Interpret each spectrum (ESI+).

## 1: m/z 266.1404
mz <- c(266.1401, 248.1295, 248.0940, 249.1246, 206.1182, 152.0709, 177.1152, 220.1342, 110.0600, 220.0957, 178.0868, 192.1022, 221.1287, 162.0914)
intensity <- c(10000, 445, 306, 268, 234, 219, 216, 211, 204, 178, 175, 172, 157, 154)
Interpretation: Neutral losses: H2O to 248.1295, CH2O2 to 220.1342, C2H4O2 to 206.1182. By mass alone: 152.0709 C8H10NO2+, 110.0600 C6H8NO+. Elutes at 65 s.

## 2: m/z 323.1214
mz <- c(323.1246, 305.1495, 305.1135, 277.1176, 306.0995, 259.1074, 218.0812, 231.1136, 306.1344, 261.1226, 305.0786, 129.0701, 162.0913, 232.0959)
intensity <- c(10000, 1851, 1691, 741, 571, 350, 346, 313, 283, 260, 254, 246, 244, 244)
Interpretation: By mass alone: 129.0701 C10H9+. Elutes at 63 s.

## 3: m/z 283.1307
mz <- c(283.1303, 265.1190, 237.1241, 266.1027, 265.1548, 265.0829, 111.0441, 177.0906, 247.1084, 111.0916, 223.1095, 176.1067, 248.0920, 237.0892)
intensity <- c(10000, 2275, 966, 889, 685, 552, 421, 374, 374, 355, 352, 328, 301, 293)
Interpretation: Neutral losses: C2H6O to 237.0892, C2H4O2 to 223.1095. By mass alone: 111.0916 C6H11N2+, 111.0441 C6H7O2+. Elutes at 63 s.

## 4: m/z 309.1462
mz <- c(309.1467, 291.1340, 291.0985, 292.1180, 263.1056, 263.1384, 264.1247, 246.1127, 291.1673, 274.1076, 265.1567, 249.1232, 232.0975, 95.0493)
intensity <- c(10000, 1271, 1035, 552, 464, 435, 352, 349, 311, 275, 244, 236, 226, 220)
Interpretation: Neutral losses: CO2 to 265.1567, CH3NO to 264.1247, C2H6O to 263.1056. By mass alone: 95.0493 C6H7O+. Elutes at 62 s.

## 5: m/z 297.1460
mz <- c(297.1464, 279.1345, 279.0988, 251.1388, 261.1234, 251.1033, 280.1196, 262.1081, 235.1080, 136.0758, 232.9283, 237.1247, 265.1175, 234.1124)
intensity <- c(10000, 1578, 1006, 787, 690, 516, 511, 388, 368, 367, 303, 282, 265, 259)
ion <- c("precursor", "C14H19N2O4+", NA, "C13H19N2O3+", "C14H17N2O3+", "C12H15N2O4+", NA, "C14H16NO4+", "C12H15N2O3+", "C8H10NO+", NA, NA, "C13H17N2O4+", "C13H16NO3+")
Interpretation: Ion formula probably C14H21N2O5+. Confidence 0.76. Elutes at 62 s.

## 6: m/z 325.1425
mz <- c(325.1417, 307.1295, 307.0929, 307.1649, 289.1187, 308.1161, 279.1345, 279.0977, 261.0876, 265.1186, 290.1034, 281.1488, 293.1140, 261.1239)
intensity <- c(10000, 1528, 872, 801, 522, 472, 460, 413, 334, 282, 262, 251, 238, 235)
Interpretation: Neutral losses: NH3 to 308.1161. Elutes at 66 s.

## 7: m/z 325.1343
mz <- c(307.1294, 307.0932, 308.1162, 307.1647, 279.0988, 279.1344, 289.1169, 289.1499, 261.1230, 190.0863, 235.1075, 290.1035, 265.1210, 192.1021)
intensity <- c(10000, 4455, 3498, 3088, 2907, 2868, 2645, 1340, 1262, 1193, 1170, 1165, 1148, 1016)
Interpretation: Not annotated. Elutes at 64 s.

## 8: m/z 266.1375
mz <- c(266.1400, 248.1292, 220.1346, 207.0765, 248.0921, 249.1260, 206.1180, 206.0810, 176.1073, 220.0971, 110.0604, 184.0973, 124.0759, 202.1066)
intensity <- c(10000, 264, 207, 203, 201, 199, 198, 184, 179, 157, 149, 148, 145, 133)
ion <- c("precursor", "C14H18NO3+", NA, NA, NA, NA, "C12H16NO2+", "C11H12NO3+", "C11H14NO+", "C12H14NO3+", "C6H8NO+", "C9H14NO3+", "C7H10NO+", "C9H16NO4+")
Interpretation: Ion formula probably C14H20NO4+. A better scan would help confirm this. Confidence 0.85. Elutes at 66 s.

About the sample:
Source given for the study: environmental samples
Acquired on: Q Exactive
Study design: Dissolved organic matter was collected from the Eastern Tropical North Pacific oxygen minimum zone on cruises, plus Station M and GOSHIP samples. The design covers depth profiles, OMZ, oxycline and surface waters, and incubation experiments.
This injection: setting: Station M; extract: solid phase extraction (PPL), methanol; method: C18 reverse phase, Q Exactive, positive ESI; material: dissolved organic matter from seawater (PPL extract)
Study: Lab ETNP 2017 and 2018
